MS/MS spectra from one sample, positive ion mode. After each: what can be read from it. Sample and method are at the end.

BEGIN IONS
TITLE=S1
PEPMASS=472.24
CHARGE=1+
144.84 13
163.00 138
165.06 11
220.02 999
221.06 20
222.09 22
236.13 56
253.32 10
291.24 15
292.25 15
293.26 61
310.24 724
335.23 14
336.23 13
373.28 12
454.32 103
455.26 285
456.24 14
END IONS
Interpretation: Tentative composition C25H34N3O6+. The call may need more than this one scan. Elutes at 36.8 min. Energy setting: 35.
Ranked candidates for C25H33N3O6 [M+H]+: O=C1CCc2cc(O)c(O)cc2C(c2ccc(O)c(O)c2)CC(=O)NCCCCNCCCN1: 20% | O=C(C=Cc1ccc(O)c(O)c1)NCCCCNCCCNC(=O)CCc1ccc(O)c(O)c1: 18% | NCCCNCCCCN(C(=O)C=Cc1ccc(O)c(O)c1)C(=O)CCc1ccc(O)c(O)c1: 3% | something else: 59%

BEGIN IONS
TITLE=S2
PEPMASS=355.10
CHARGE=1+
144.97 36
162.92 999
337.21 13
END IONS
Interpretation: Tentative composition C16H19O9+. The call may need more than this one scan. Elutes at 33.4 min. Energy setting: 35.

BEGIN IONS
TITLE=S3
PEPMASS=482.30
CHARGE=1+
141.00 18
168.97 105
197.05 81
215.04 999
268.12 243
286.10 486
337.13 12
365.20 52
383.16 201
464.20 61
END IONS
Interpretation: Tentative composition C23H40N5O6+. The call may need more than this one scan. Elutes at 35.0 min. Energy setting: 35.

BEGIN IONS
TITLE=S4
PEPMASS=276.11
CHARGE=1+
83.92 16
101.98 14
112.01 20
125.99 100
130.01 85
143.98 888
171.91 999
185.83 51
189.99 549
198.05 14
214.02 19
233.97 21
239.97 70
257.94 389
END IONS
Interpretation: Tentative composition C11H18NO7+. The call may need more than this one scan. Elutes at 33.6 min. Energy setting: 35.

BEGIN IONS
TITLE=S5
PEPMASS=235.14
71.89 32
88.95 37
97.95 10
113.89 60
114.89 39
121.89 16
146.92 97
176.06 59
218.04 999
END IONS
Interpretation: Tentative composition C13H19N2O2+. The call may need more than this one scan. Elutes at 33.3 min. Energy setting: 35.

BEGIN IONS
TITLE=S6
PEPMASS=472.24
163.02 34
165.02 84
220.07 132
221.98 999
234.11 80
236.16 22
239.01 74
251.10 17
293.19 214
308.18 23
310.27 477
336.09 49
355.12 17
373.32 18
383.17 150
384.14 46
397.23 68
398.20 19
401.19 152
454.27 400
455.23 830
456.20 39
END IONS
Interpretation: Tentative composition C25H34N3O6+. The call may need more than this one scan. Elutes at 36.2 min. Energy setting: 35.

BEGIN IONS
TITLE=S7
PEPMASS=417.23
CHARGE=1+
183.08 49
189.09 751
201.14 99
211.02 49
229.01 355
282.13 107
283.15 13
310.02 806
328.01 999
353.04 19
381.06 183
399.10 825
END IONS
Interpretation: Tentative composition C18H33N4O7+. The call may need more than this one scan. Elutes at 30.8 min. Energy setting: 35.

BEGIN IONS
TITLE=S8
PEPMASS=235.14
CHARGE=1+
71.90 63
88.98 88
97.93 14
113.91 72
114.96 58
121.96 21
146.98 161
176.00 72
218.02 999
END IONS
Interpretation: Tentative composition C13H19N2O2+. The call may need more than this one scan. Elutes at 31.0 min. Energy setting: 35.

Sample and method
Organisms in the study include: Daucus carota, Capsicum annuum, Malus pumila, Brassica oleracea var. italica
MS platform: LTQ-FT (Thermo Fisher Scientific)
Sample metadata: tissue: fruit; organism: Solanum melongena; isolate: KDRI2022_SE62_KP006
Title: LC-MS analysis of 15 vegetables and fruits
